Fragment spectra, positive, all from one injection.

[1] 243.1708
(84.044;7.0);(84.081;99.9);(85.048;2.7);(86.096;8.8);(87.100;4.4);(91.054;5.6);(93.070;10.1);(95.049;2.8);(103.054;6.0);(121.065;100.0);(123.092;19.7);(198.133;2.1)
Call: Likely formula C12H22N2O3 ([M+H]+, ion C12H23N2O3+). RT 149 s.
Assigned peaks: 84.044 = C4H6NO+; 84.081 = C5H10N+; 86.096 = C5H12N+; 91.054 = C7H7+; 93.070 = C7H9+; 103.054 = C8H7+; 121.065 = C8H9O+; 123.092 = C7H11N2+

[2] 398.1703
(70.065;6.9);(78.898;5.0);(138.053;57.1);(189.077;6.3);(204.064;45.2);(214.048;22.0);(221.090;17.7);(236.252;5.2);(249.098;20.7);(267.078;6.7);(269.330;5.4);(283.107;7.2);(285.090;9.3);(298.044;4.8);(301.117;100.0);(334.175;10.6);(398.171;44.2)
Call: Tentatively Pro-Tyr-Pro, O=C(NC(Cc1ccc(O)cc1)C(=O)N1CCCC1C(=O)O)C1CCCN1 or a related isomer (C19H25N3O5, [M+Na]+). RT 144 s.
Structure candidates for C19H25N3O5 [M+Na]+, most likely first: Pro-Tyr-Pro, O=C(NC(Cc1ccc(O)cc1)C(=O)N1CCCC1C(=O)O)C1CCCN1: 0.64; not listed: 0.36
Assigned peaks: 70.065 = C4H8N+; 138.053 = C5H9NNaO2+; 204.064 = C9H11NNaO3+; 214.048 = C10H9NNaO3+; 221.090 = C9H14N2NaO3+; 249.098 = C11H16NNaO4+•; 283.107 = C16H15N2O3+; 298.044 = C12H9N3NaO5+; 398.171 = C19H25N3NaO5+ precursor

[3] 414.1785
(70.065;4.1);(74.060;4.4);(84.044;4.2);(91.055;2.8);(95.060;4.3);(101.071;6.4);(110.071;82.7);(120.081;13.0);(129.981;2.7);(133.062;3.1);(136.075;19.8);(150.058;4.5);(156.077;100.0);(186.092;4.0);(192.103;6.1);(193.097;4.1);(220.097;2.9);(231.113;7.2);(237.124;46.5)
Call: By mass alone: 156.077 C6H10N3O2+, 120.081 C8H10N+, 110.071 C5H8N3+, 101.071 C4H9N2O+. Formula candidates: C20H24N5O5+, score 0.22. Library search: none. RT 160 s.

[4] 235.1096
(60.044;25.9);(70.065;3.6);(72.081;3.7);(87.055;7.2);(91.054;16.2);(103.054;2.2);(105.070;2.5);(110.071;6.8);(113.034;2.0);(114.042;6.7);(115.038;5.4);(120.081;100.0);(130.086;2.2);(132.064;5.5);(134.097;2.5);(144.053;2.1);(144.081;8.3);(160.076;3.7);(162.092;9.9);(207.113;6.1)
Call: Tentatively CYCLO(-PHE-SER), O=C1NC(Cc2ccccc2)C(=O)NC1CO or a related isomer (C12H14N2O3, [M+H]+). Likely class: Carboxylic acids and derivatives. RT 172 s.
Structure candidates for C12H14N2O3 [M+H]+, most likely first: CYCLO(-PHE-SER), O=C1NC(Cc2ccccc2)C(=O)NC1CO: 0.51; not listed: 0.49
Assigned peaks: 60.044 = C2H6NO+; 87.055 = C3H7N2O+; 91.054 = C7H7+; 120.081 = C8H10N+; 144.081 = C10H10N+ (loss of C2H5NO3); 162.092 = C10H12NO+ (loss of C2H3NO2); 207.113 = C11H15N2O2+ (loss of CO)

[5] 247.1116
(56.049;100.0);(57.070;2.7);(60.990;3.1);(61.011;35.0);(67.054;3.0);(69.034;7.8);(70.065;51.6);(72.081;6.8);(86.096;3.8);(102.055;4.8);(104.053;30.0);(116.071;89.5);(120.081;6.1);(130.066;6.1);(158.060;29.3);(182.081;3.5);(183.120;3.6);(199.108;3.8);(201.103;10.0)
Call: [M+H]+ of C10H18N2O3S; probably Methionylproline, CSCCC(N)C(=O)N1CCCC1C(=O)O or a near isomer. Likely class: Carboxylic acids and derivatives. RT 141 s.
Structure candidates for C10H18N2O3S [M+H]+, most likely first: Methionylproline, CSCCC(N)C(=O)N1CCCC1C(=O)O: 0.74; not listed: 0.26
Assigned peaks: 56.049 = C3H6N+; 61.011 = C2H5S+; 69.034 = C4H5O+; 70.065 = C4H8N+; 72.081 = C4H10N+; 102.055 = C4H8NO2+; 104.053 = C4H10NS+; 116.071 = C5H10NO2+; 120.081 = C8H10N+; 130.066 = C9H8N+

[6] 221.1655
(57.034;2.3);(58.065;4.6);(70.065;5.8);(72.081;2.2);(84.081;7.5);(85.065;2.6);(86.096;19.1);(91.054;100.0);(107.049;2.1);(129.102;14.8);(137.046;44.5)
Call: Ion formula probably C13H21N2O+. RT 152 s.
Assigned peaks: 58.065 = C3H8N+; 70.065 = C4H8N+; 84.081 = C5H10N+; 86.096 = C5H12N+; 91.054 = C7H7+; 129.102 = C6H13N2O+ (loss of C7H8)

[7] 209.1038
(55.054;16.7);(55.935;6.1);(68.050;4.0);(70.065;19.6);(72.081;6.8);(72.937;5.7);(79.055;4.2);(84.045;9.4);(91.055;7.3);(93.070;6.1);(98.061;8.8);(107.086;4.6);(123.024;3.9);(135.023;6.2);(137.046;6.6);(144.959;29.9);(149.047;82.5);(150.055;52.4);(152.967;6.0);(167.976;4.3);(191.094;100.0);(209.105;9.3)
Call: By mass alone: 98.061 C5H8NO+, 93.070 C7H9+, 91.055 C7H7+, 84.045 C4H6NO+, 72.081 C4H10N+, 70.065 C4H8N+, 55.054 C4H7+. No confident formula. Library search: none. RT 144 s.

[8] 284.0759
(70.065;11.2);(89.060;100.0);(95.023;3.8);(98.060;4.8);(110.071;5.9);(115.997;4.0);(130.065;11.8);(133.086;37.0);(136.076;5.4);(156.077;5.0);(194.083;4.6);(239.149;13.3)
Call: By mass alone: 136.076 C8H10NO+, 133.086 C6H13O3+, 130.065 C9H8N+, 110.071 C5H8N3+, 89.060 C4H9O2+, 70.065 C4H8N+. Formula candidates: C12H14NO7+, score 0.29. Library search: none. RT 138 s.

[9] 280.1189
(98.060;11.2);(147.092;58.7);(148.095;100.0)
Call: By mass alone: 147.092 C9H11N2+, 98.060 C5H8NO+. No confident formula. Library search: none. RT 179 s.

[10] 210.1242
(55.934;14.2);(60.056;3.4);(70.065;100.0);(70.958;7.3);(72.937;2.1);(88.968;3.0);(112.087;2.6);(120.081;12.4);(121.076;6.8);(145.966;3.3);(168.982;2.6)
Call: Likely formula C10H15N3O2 ([M+H]+, ion C10H16N3O2+). RT 140 s.
Assigned peaks: 70.065 = C4H8N+; 120.081 = C8H10N+ (loss of C2H6N2O2); 121.076 = C7H9N2+ (loss of C3H7NO2)

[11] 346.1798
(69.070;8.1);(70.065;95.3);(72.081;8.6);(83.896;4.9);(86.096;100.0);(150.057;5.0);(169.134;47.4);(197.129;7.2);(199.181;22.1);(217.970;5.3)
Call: Tentatively Pro-Val-Met, CSCCC(NC(=O)C(NC(=O)C1CCCN1)C(C)C)C(=O)O or a related isomer (C15H27N3O4S, [M+H]+). RT 162 s.
Structure candidates for C15H27N3O4S [M+H]+, most likely first: Pro-Val-Met, CSCCC(NC(=O)C(NC(=O)C1CCCN1)C(C)C)C(=O)O: 0.70; not listed: 0.30
Assigned peaks: 69.070 = C5H9+; 70.065 = C4H8N+; 72.081 = C4H10N+; 86.096 = C5H12N+; 169.134 = C9H17N2O+; 197.129 = C10H17N2O2+; 199.181 = C11H23N2O+

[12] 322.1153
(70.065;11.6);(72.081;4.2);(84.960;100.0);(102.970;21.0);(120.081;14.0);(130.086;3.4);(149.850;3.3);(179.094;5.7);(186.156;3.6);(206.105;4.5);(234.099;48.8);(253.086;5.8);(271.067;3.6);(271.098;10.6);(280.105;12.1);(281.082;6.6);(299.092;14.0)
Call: Mass differences fit C2H2O to 280.105. By mass alone: 120.081 C8H10N+, 70.065 C4H8N+. No confident formula. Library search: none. RT 169 s.

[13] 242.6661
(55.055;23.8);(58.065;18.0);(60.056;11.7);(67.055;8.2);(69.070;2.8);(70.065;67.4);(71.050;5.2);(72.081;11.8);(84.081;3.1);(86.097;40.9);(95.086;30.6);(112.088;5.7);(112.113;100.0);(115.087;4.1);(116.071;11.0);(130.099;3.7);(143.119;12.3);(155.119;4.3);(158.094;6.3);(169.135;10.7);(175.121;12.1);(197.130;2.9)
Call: No confident formula. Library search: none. RT 166 s.

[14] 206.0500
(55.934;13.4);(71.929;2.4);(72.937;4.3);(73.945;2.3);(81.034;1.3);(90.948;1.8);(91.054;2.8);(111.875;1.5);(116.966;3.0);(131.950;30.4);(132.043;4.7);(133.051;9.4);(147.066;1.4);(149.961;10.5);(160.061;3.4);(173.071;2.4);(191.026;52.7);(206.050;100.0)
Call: By mass alone: 133.051 C6H5N4+. No confident formula. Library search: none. RT 143 s.

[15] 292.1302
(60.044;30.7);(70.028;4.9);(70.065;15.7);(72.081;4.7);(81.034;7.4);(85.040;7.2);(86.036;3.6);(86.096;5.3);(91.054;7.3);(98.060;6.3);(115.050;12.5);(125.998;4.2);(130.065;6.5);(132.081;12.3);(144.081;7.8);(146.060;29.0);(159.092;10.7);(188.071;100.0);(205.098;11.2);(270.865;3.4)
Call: [M+H]+ of C14H17N3O4; probably NC(CO)C(=O)NC(Cc1c[nH]c2ccccc12)C(=O)O or a near isomer. Likely class: Carboxylic acids and derivatives. RT 173 s.
Structure candidates for C14H17N3O4 [M+H]+, most likely first: NC(CO)C(=O)NC(Cc1c[nH]c2ccccc12)C(=O)O: 0.72; not listed: 0.28
Assigned peaks: 60.044 = C2H6NO+; 70.028 = C3H4NO+; 70.065 = C4H8N+; 72.081 = C4H10N+; 81.034 = C5H5O+; 85.040 = C3H5N2O+; 86.096 = C5H12N+; 91.054 = C7H7+; 98.060 = C5H8NO+; 115.050 = C4H7N2O2+; 130.065 = C9H8N+; 132.081 = C9H10N+; 144.081 = C10H10N+; 146.060 = C9H8NO+; 159.092 = C10H11N2+; 188.071 = C11H10NO2+

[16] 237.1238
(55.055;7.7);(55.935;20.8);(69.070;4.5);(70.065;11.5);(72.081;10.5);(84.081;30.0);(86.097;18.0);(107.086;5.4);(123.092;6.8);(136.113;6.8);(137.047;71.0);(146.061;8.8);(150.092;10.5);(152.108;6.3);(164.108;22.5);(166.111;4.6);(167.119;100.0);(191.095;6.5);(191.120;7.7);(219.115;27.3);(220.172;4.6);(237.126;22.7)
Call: Ion formula probably C12H17N2O3+. RT 187 s.

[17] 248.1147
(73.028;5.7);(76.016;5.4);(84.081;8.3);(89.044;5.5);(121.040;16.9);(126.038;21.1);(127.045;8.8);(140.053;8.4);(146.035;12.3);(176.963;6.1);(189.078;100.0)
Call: Likely formula C11H13N5O2 ([M+H]+, ion C11H14N5O2+). RT 153 s.
Structure candidates for C11H15N5O3 [M+H-H2O]+, most likely first: Galidesivir, N=c1[nH]cnc2c(C3NC(CO)C(O)C3O)c[nH]c12: 0.17; not listed: 0.83
Assigned peaks: 73.028 = C3H5O2+; 84.081 = C5H10N+; 121.040 = C6H5N2O+; 146.035 = C7H4N3O+; 189.078 = C9H9N4O+ (loss of C2H5NO)

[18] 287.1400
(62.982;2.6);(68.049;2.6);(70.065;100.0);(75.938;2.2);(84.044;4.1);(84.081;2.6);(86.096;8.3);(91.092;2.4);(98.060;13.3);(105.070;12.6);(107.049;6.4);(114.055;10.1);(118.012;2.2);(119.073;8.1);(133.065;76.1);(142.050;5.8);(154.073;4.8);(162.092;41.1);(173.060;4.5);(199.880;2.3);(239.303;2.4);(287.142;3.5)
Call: Likely formula C16H18N2O3 ([M+H]+, ion C16H19N2O3+). RT 180 s.
Assigned peaks: 70.065 = C4H8N+; 84.044 = C4H6NO+; 86.096 = C5H12N+; 98.060 = C5H8NO+; 105.070 = C8H9+; 107.049 = C7H7O+; 114.055 = C5H8NO2+; 133.065 = C9H9O+; 142.050 = C6H8NO3+; 162.092 = C10H12NO+; 173.060 = C11H9O2+; 287.142 = C16H19N2O3+ precursor

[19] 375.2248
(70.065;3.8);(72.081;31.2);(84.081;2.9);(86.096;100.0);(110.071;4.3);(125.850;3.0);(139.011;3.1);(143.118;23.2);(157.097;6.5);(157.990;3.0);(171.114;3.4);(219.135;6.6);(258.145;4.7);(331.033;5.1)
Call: Likely formula C16H30N4O6 ([M+H]+, ion C16H31N4O6+). This scan alone may not settle the call. RT 157 s.
Assigned peaks: 72.081 = C4H10N+; 86.096 = C5H12N+; 110.071 = C5H8N3+; 143.118 = C7H15N2O+; 157.097 = C7H13N2O2+; 219.135 = C9H19N2O4+; 258.145 = C11H20N3O4+

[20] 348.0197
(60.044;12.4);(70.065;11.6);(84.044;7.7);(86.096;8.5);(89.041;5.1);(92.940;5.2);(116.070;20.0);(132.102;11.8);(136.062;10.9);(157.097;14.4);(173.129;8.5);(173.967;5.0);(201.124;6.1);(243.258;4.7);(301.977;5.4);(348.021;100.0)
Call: Composition C11H11N5NaO3S2+; not identified further. Another ion of the same compound would help confirm this. RT 139 s.

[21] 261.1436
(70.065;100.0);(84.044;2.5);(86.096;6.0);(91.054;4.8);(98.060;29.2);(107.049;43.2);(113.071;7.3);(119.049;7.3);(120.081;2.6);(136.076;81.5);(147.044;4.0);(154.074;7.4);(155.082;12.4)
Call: Tentatively gamma-Glutamylleucine, CC(C)CC(NC(=O)CCC(N)C(=O)O)C(=O)O or a related isomer (C11H20N2O5, [M+H]+). This scan alone may not settle the call. RT 167 s.
Structure candidates for C11H20N2O5 [M+H]+, most likely first: gamma-Glutamylleucine, CC(C)CC(NC(=O)CCC(N)C(=O)O)C(=O)O: 0.16; gamma-Glu-Ile, CCC(C)C(NC(=O)CCC(N)C(=O)O)C(=O)O: 0.04; not listed: 0.80
Assigned peaks: 70.065 = C4H8N+; 86.096 = C5H12N+; 91.054 = C7H7+; 98.060 = C5H8NO+; 107.049 = C7H7O+; 113.071 = C5H9N2O+; 119.049 = C8H7O+; 136.076 = C8H10NO+; 147.044 = C9H7O2+; 155.082 = C7H11N2O2+

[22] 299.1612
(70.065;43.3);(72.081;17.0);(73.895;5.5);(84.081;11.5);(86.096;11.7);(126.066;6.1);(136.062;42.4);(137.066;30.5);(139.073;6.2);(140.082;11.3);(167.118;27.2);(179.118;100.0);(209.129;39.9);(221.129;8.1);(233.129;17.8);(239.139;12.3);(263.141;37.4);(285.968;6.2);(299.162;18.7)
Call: Likely formula C14H22N2O5 ([M+H]+, ion C14H23N2O5+). RT 140 s.
Assigned peaks: 70.065 = C4H8N+; 72.081 = C4H10N+; 84.081 = C5H10N+; 86.096 = C5H12N+; 167.118 = C9H15N2O+; 179.118 = C10H15N2O+; 209.129 = C11H17N2O2+ (loss of C3H6O3); 221.129 = C12H17N2O2+ (loss of C2H6O3); 233.129 = C13H17N2O2+ (loss of CH6O3); 239.139 = C12H19N2O3+ (loss of C2H4O2); 299.162 = C14H23N2O5+ precursor

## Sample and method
Organism: Burkholderia
Instrument: Orbitrap ID-X
Study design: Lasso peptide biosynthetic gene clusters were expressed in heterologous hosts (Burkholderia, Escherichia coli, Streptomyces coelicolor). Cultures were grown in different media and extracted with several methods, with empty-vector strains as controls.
Extract: butanol
Method: Orbitrap ID-X LC-MS/MS
Medium: M20
Title: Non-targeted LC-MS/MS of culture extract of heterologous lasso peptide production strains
